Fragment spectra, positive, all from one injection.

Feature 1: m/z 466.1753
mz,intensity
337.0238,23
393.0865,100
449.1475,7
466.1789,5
Candidate ion formulas, none certain: C28H24N3O4+ 0.47. tR 2.9 min.

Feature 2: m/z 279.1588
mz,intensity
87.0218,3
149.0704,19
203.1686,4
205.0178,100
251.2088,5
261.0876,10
The ion is C16H23O4+. A better scan would help confirm this. Much of the strong signal is not assigned to this ion. tR 3.0 min.

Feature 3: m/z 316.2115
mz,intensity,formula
102.0911,13,C5H12NO+
115.0387,1,
123.1169,3,C9H15+ (loss of C7H15NO5)
128.1071,1,
159.0652,1,C7H11O4+ (loss of C9H19NO)
176.0919,4,C7H14NO4+ (loss of C9H16O)
184.1696,1,C11H22NO+ (loss of C5H8O4)
216.1232,15,C10H18NO4+ (loss of C6H12O)
260.1490,1,C12H22NO5+ (loss of C4H8)
316.2117,100,C16H30NO5+ precursor
Tentatively COC(=O)CCC(=O)OCCN1C(C)(C)CC(O)CC1(C)C (C16H29NO5, [M+H]+). Likely class: Fatty Acyls. (p = 0.62). tR 3.1 min.
Possible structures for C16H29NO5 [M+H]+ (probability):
COC(=O)CCC(=O)OCCN1C(C)(C)CC(O)CC1(C)C 0.62
C=C(CC(=O)OC)OOCCN1C(C)(C)CC(O)CC1(C)C 0.07
COC(=O)CCC(=O)OCCN1C(C)(C)CCC(O)C1(C)C 0.05
other 0.26

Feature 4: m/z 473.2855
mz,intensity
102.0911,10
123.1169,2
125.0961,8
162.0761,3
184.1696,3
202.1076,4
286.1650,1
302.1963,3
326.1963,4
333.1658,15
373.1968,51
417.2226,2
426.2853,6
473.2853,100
Candidate ion formulas, none certain: C23H41N2O8+ 0.17. tR 3.1 min.

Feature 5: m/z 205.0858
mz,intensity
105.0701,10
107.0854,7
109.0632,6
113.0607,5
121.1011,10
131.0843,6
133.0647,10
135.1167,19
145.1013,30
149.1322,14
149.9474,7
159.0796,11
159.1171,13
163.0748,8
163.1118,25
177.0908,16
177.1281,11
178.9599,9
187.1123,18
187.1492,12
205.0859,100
The ion is C12H13O3+. A better scan would help confirm this. tR 3.2 min.

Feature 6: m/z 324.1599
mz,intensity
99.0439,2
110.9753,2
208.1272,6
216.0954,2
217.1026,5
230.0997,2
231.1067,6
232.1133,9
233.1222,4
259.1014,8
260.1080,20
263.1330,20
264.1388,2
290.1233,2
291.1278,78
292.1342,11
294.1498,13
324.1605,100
Precursor loses CH2O to 294.1498, CH4O to 292.1342. Candidate ion formulas, none certain: C17H23FNO4+ 0.72. If C17H23FNO4+: fragments: 294.1498 C16H21FNO3+, 292.1342 C16H19FNO3+, 260.1080 C15H15FNO2+, 217.1026 C14H14FO+. tR 3.3 min.

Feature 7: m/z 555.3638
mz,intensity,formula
140.0917,2,
166.0755,4,
216.0559,21,
298.1515,69,C11H24NO8+
341.1816,27,
416.1772,3,
423.2807,100,
Ion C29H51N2O8+, likely [M+H]+ of C29H50N2O8; structure open. A better scan would help confirm this. (p = 0.75). tR 3.3 min.

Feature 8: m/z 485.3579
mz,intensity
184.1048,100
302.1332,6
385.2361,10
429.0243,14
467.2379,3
Tentative composition C26H49N2O6+. A better scan would help confirm this. Much of the strong signal is not assigned to this ion. tR 3.5 min.

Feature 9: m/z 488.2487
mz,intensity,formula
102.0912,2,
115.0390,3,
123.1170,31,C9H15+
159.0654,6,C7H11O4+
173.0447,3,
176.0919,5,C7H14NO4+
216.1234,100,C10H18NO4+
217.0709,5,C9H13O6+
234.0974,6,C9H16NO6+
242.1392,4,C12H20NO4+
274.1288,95,C12H20NO6+
300.1445,5,C14H22NO6+ (loss of C9H16O4)
488.2497,33,C23H38NO10+ precursor
Tentative composition C23H38NO10+. (p = 0.69). tR 3.6 min.

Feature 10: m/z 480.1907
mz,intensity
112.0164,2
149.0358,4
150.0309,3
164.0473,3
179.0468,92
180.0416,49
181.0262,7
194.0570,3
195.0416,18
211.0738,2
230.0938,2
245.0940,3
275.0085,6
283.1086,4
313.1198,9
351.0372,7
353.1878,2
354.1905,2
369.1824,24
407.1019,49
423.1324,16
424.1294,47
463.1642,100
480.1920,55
Precursor loses NH3 to 463.1642, C4H8 to 424.1294. Candidate ion formulas, none certain: C29H26N3O4+ 0.39. tR 3.9 min.

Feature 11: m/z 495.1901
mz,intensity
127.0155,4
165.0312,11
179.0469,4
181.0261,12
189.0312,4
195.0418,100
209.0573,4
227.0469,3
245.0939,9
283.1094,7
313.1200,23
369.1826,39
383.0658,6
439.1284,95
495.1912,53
Precursor loses C4H8 to 439.1284. Candidate ion formulas, none certain: C21H37O9P2+ 0.13. tR 4.0 min.

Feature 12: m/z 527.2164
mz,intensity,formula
101.0595,4,C5H9O2+
127.0154,66,C2H8O4P+
179.0468,11,C6H12O4P+
189.0311,22,C7H10O4P+
197.0575,18,C6H14O5P+
227.0680,100,C7H16O6P+
241.0625,24,C11H14O4P+
245.0938,54,C11H18O4P+
301.1564,4,
345.1464,2,
401.2088,93,C20H34O6P+ (loss of C2H7O4P)
527.2167,3,C22H41O10P2+ precursor
Ion C22H41O10P2+, likely [M+H]+ of C22H40O10P2; structure open. (p = 0.81). tR 4.3 min.
Possible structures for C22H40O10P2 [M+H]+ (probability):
COP(=O)(OC)OCC(CO)(CO)COP(=O)(OC)Oc1ccc(C(C)(C)C)cc1C(C)(C)C (in silico) 0.14
other 0.86

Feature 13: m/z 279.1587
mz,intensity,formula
149.0233,100,C8H5O3+ (loss of C8H18O)
177.0543,7,C10H9O3+ (loss of C6H14O)
191.0699,8,C11H11O3+ (loss of C5H12O)
261.1480,10,C16H21O3+ (loss of H2O)
279.1585,11,C16H23O4+ precursor
Ion C16H23O4+, likely [M+H]+ of C16H22O4; structure open. (p = 0.99). tR 4.3 min.
Possible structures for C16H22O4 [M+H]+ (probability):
Octyl hydrogen phthalate, CCCCCCCCOC(=O)c1ccccc1C(=O)O 0.30
Dibutyl phthalate, CCCCOC(=O)c1ccccc1C(=O)OCCCC 0.10
MEHP, CCCCC(CC)COC(=O)c1ccccc1C(=O)O 0.08
Diisobutyl phthalate, CC(C)COC(=O)c1ccccc1C(=O)OCC(C)C 0.07
other 0.45

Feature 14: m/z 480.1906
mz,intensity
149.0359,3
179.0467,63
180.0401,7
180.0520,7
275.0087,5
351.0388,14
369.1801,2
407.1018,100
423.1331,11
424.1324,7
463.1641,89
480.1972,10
Precursor loses NH3 to 463.1641. Candidate ion formulas, none certain: C29H26N3O4+ 0.41. tR 4.4 min.

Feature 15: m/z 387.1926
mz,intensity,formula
101.0596,2,
175.0155,21,
227.0471,2,
231.0781,11,C12H11N2O3+ (loss of C9H16O2)
275.0680,13,C13H11N2O5+ (loss of C8H16)
331.1305,100,C17H19N2O5+ (loss of C4H8)
387.1934,6,C21H27N2O5+ precursor
Tentative composition C21H27N2O5+. This ion alone may not settle the call. (p = 0.61). tR 4.6 min.

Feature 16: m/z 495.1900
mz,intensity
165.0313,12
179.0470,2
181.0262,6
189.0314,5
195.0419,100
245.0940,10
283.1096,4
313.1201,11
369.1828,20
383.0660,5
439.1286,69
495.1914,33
Precursor loses C4H8 to 439.1286. Candidate ion formulas, none certain: C21H37O9P2+ 0.14. tR 4.6 min.

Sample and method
Organism: Homo sapiens
Mass spectrometer: LTQ Velos ETD
Run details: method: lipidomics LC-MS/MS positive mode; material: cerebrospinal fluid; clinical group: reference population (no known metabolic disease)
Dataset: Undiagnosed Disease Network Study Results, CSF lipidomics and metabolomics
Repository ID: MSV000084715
